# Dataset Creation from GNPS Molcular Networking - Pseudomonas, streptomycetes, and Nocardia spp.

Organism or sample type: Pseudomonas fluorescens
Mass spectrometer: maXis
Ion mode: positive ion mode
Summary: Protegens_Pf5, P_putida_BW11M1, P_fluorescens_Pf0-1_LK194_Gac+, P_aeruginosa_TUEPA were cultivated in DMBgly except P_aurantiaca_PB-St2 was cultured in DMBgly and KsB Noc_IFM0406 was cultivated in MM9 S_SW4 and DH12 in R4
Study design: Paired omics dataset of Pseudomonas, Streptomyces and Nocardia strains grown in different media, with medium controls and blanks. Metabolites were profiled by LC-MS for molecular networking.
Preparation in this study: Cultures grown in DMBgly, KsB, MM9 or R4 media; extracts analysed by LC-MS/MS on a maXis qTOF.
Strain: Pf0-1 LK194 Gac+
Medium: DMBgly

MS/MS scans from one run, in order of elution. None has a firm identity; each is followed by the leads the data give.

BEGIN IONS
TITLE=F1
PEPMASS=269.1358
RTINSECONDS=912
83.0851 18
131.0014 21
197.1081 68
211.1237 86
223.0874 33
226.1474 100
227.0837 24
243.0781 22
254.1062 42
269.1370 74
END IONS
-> Reads as calcium adduct ion (CaC12H25N2S+). (p = 0.53)

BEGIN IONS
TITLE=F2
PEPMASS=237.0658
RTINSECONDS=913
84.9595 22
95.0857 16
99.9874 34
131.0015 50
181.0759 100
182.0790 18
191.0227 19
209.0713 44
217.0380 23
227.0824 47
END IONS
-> Best ion formula, uncertain: C14H9N2O2+.

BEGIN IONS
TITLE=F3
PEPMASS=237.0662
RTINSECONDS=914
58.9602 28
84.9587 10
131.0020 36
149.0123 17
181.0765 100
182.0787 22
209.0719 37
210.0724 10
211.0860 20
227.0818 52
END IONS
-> Ion formula C14H9N2O2+; adduct and structure open. Much of the strong signal is not assigned to this ion.

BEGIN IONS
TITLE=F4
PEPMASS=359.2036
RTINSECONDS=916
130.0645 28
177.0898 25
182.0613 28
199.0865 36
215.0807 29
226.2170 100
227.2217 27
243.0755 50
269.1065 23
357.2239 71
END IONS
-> No confident formula. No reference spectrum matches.

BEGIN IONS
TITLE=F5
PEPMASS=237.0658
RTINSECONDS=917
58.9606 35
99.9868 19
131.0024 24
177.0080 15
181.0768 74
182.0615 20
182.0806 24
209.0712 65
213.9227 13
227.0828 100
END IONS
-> Ion formula C14H9N2O2+; adduct and structure open. Much of the strong signal is not assigned to this ion.

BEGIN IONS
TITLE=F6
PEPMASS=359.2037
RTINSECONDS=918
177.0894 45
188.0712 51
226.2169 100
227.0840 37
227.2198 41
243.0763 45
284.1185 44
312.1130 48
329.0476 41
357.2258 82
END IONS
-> No confident formula. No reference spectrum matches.

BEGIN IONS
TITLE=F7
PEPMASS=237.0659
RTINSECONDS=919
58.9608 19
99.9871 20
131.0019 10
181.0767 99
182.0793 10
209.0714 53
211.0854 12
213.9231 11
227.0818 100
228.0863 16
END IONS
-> Ion formula C14H9N2O2+; adduct and structure open. Much of the strong signal is not assigned to this ion.

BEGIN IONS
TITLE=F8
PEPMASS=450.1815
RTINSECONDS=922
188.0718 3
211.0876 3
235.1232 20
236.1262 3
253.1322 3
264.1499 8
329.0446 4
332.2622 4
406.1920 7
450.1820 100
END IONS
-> Precursor loses CO2 to 406.1920. No confident formula. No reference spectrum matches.

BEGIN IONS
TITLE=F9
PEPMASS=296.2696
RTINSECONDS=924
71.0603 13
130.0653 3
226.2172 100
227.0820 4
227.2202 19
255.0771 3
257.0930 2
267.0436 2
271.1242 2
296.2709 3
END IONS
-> Low-mass fragments fit 71.0603 C3H7N2+. Candidate ion formulas, none certain: C17H34N3O+ (37% of fragment height). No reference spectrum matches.

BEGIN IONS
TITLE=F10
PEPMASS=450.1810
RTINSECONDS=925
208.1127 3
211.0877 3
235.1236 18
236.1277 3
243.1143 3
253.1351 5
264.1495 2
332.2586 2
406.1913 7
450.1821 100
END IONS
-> Precursor loses CO2 to 406.1913. Candidate ion formulas, none certain: C28H24N3O3+ (78% of fragment height). Top candidate: [M+H]+ of C28H23N3O3. Under C28H24N3O3+: fragment formulas: 406.1913 C27H24N3O+, 264.1495 C17H18N3+, 253.1351 C16H17N2O+, 243.1143 C14H15N2O2+, 235.1236 C16H15N2+, 211.0877 C13H11N2O+, 208.1127 C15H14N+. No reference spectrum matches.

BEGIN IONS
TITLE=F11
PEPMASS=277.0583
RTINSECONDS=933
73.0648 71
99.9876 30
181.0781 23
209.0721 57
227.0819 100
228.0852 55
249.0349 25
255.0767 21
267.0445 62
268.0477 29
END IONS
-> Best ion formula, uncertain: C14H10N2NaO3+. Another ion of the same compound would help confirm this. Much of the strong signal is not assigned to this ion.

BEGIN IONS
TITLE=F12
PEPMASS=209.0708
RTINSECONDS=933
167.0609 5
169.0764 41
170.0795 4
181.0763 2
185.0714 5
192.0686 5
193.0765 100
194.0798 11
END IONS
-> Ion formula C13H9N2O+; adduct and structure open.

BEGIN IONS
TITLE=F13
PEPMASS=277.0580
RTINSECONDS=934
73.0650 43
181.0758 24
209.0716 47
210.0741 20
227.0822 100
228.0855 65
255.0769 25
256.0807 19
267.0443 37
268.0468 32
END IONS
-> Ion formula C14H10N2NaO3+; adduct and structure open. Another ion of the same compound would help confirm this. Much of the strong signal is not assigned to this ion.

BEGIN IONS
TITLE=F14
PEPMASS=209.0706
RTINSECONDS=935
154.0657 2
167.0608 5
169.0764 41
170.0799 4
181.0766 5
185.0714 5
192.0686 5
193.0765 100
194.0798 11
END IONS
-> Ion formula C13H9N2O+; adduct and structure open.

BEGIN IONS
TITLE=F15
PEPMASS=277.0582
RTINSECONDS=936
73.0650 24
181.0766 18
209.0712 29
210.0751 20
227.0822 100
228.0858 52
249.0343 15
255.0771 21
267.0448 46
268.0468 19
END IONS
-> Ion formula C14H10N2NaO3+; adduct and structure open. Another ion of the same compound would help confirm this. Much of the strong signal is not assigned to this ion.

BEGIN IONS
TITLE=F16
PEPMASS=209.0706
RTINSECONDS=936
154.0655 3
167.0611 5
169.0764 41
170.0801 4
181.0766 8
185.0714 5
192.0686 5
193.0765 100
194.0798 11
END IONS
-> Ion formula C13H9N2O+; adduct and structure open.

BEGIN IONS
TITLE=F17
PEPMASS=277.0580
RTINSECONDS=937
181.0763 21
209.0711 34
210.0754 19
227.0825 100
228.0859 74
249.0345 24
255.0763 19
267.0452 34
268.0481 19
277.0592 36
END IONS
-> Ion formula C14H10N2NaO3+; adduct and structure open. Another ion of the same compound would help confirm this. Much of the strong signal is not assigned to this ion.

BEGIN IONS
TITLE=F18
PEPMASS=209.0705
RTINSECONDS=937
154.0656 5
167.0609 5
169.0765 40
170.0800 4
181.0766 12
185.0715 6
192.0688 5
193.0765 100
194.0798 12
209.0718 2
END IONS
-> Ion formula C13H9N2O+; adduct and structure open.

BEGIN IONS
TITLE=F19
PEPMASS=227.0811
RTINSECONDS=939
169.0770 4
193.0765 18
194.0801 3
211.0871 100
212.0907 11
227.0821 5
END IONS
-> Ion formula C13H11N2O2+; adduct and structure open.

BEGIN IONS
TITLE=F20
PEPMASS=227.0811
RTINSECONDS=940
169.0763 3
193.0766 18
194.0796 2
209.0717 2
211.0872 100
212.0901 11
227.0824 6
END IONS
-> Ion formula C13H11N2O2+; adduct and structure open.

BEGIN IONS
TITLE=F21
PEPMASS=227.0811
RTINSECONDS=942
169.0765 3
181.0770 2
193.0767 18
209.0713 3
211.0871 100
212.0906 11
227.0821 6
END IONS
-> Ion formula C13H11N2O2+; adduct and structure open.

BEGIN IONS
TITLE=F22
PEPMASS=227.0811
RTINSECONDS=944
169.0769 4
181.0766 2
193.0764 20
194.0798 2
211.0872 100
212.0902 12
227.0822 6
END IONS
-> Ion formula C13H11N2O2+; adduct and structure open.

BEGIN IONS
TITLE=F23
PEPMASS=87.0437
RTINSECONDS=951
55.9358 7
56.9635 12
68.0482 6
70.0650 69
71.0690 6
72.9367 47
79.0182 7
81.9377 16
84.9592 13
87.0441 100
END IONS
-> No confident formula. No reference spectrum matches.

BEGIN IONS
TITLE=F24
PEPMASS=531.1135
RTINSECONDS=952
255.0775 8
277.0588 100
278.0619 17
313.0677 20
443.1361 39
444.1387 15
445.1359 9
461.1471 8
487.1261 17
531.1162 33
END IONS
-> Precursor loses CO2 to 487.1261. Candidate ion formulas, none certain: C24H21F2N4O6S+ (90% of fragment height). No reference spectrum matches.

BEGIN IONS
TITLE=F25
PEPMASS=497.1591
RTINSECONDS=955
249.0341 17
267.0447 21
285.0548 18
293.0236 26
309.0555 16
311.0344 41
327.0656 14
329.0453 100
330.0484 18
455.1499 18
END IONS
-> Precursor loses C2H2O to 455.1499. No confident formula. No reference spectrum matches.

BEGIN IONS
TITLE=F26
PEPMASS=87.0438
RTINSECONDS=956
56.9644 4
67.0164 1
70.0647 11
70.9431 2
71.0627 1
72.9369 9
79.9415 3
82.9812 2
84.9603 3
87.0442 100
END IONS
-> No confident formula. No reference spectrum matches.

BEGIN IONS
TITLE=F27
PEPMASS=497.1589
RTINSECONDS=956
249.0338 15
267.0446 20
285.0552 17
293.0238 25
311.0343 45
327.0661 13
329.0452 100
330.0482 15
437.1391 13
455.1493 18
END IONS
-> Precursor loses C2H2O to 455.1493, C2H4O2 to 437.1391. No confident formula. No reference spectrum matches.

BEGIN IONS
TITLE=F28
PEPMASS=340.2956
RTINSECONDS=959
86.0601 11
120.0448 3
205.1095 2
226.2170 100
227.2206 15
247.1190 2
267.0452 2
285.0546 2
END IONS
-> Candidate ion formulas, none certain: C19H38N3O2+ (59% of fragment height). Top candidate: [M+H]+ of C19H37N3O2. Under C19H38N3O2+: peaks explained: 226.2170 C14H28NO+, 86.0601 C4H8NO+. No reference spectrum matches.

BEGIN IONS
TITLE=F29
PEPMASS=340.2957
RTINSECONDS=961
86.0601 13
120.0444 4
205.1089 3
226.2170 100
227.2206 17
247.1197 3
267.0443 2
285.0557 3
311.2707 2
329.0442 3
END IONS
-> Low-mass fragments fit 86.0601 C4H8NO+. Candidate ion formulas, none certain: C19H38N3O2+ (55% of fragment height). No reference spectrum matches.

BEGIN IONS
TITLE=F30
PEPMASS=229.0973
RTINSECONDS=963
169.0765 4
193.0763 20 C13H9N2+ (2 H2O lost)
194.0797 2
211.0870 100 C13H11N2O+ (H2O lost)
212.0902 17
END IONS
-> [M+H]+ of C13H12N2O2; a weak lead is 1-(9H-pyrido[3,4-b]indol-1-yl)ethane-1,2-diol, OCC(O)c1nccc2c1[nH]c1ccccc12 or something close to it. (p = 0.52).
Possible structures for C13H12N2O2 [M+H]+ (probability): 1-(9H-pyrido[3,4-b]indol-1-yl)ethane-1,2-diol, OCC(O)c1nccc2c1[nH]c1ccccc12 38% | [1-(hydroxymethyl)-9H-pyrido[3,4-b]indol-3-yl]methanol, OCc1cc2c([nH]c3ccccc32)c(CO)n1 3% | not listed 59%
